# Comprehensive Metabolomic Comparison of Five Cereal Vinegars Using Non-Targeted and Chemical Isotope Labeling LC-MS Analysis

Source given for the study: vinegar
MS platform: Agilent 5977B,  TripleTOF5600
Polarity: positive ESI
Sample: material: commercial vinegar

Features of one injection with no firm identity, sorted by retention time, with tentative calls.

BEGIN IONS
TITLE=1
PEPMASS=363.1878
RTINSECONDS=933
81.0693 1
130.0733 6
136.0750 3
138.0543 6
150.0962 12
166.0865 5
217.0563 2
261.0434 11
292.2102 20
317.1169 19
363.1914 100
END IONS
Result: Best ion formula, uncertain: C17H28N2NaO5+. This ion alone may not settle the call.

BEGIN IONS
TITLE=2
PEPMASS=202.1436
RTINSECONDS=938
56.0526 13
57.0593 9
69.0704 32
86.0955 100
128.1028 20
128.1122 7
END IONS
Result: Likely formula C10H19NO3 ([M+H]+, ion C10H20NO3+). (p = 0.83).
Structure candidates for C10H19NO3 [M+H]+, most likely first: ethyl (2S)-2-acetamido-4-methylpentanoate, CCOC(=O)C(CC(C)C)NC(C)=O (6%); C4:0 N-Acyl Leucine, CCCC(=O)NC(CC(C)C)C(=O)O (5%); 4-methyl-2-(2-methylpropanoylamino)pentanoic acid, CC(C)CC(NC(=O)C(C)C)C(=O)O (in silico) (3%); something else (86%)
Assigned peaks: 69.0704: C5H9+; 86.0955: C5H12N+

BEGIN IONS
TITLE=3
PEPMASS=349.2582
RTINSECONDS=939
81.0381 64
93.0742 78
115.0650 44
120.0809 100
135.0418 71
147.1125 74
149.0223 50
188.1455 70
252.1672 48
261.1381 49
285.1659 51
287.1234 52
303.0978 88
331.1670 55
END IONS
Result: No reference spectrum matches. No confident formula. Fragments with one fitting formula: 147.1125 C6H15N2O2+, 120.0809 C8H10N+. Often a marker: 120.0809 (phenylalanine immonium); isomers are possible.

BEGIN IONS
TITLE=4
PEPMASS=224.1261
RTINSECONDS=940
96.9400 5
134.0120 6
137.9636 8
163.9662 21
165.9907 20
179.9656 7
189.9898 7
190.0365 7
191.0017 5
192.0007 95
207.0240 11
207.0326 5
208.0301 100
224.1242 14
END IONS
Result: Ion formula C10H19NNaO3+; adduct and structure open. This ion alone may not settle the call. Some main peaks are unassigned, so the spectrum may be mixed.

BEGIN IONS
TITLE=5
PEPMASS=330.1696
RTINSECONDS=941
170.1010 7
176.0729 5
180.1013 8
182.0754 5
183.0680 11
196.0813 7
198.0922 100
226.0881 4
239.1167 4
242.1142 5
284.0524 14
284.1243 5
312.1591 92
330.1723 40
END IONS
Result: Likely formula C19H23NO4 ([M+H]+, ion C19H24NO4+). (p = 0.90).
Assigned peaks: 180.1013: C10H14NO2+; 183.0680: C12H9NO+•; 198.0922: C13H12NO+; 226.0881: C14H12NO2+; 312.1591: C19H22NO3+; 330.1723: C19H24NO4+ (precursor)

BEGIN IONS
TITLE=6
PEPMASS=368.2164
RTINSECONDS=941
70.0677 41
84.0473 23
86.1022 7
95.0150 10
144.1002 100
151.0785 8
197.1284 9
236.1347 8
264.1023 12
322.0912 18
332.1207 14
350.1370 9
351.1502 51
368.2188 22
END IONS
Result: Best ion formula, uncertain: C18H30N3O5+. A better scan would help confirm this. Some main peaks are unassigned, so the spectrum may be mixed.

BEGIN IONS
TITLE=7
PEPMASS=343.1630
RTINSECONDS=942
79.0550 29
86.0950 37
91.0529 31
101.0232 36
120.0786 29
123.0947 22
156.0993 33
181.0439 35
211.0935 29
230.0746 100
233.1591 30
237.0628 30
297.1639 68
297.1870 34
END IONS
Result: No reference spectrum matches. No confident formula. Fragments with one fitting formula: 101.0232 C4H5O3+, 79.0550 C6H7+.

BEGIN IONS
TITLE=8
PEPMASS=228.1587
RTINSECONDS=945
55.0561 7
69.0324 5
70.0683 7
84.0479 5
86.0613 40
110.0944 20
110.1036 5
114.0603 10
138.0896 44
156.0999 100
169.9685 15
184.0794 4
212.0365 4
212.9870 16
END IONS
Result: Likely formula C12H21NO3 ([M+H]+, ion C12H22NO3+). Some main peaks are unassigned, so the spectrum may be mixed.

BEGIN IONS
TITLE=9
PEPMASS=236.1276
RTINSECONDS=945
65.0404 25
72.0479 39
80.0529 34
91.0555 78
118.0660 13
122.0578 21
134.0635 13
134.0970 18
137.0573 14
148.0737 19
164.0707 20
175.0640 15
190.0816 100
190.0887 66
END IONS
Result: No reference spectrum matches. No confident formula. Fragments with one fitting formula: 134.0970 C9H12N+, 118.0660 C8H8N+, 91.0555 C7H7+. Often a marker: 91.0555 (benzyl or tropylium); isomers are possible.

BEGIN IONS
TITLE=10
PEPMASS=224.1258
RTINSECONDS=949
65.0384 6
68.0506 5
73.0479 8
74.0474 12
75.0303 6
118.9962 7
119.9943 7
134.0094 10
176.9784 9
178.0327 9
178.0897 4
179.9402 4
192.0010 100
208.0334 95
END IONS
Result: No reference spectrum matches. No confident formula. Fragments with one fitting formula: 68.0506 C4H6N+.

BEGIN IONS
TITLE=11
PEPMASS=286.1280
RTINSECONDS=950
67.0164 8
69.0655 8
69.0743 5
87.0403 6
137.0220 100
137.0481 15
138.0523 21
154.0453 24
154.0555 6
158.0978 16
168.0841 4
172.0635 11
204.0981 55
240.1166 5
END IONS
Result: Ion formula C13H20NO6+; adduct and structure open. A better scan would help confirm this.

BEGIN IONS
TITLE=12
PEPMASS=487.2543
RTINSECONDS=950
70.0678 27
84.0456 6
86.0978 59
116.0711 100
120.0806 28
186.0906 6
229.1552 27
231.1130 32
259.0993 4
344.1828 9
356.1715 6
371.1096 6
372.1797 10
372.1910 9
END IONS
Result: Best ion formula, uncertain: C25H35N4O6+. (p = 0.66).
Structure candidates for C25H34N4O6 [M+H]+, most likely first: CC(C)CC(NC(=O)C(Cc1ccccc1)NC(=O)C1CCC(=O)N1)C(=O)N1CCCC1C(=O)O (in silico) (14%); something else (86%)
Assigned peaks: 84.0456: C4H6NO+; 116.0711: C5H10NO2+; 120.0806: C8H10N+; 186.0906: C12H12NO+; 229.1552: C11H21N2O3+; 231.1130: C13H15N2O2+; 259.0993: C16H11N4+; 344.1828: C15H26N3O6+; 372.1910: C20H26N3O4+

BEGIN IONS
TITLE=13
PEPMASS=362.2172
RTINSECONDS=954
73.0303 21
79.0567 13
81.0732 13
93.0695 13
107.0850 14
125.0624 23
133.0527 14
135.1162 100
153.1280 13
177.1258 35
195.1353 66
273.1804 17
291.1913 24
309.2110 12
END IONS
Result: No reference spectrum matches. No confident formula. Fragments with one fitting formula: 93.0695 C7H9+.

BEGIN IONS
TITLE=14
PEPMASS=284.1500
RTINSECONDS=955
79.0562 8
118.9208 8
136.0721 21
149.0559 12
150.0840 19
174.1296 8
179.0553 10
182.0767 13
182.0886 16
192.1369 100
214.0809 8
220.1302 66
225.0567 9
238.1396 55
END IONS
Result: Best ion formula, uncertain: C14H22NO5+.

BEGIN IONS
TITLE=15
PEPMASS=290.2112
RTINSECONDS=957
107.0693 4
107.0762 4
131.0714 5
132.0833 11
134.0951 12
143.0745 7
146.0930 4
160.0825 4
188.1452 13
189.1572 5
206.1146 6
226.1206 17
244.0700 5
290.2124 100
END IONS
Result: Likely formula C18H27NO2 ([M+H]+, ion C18H28NO2+).
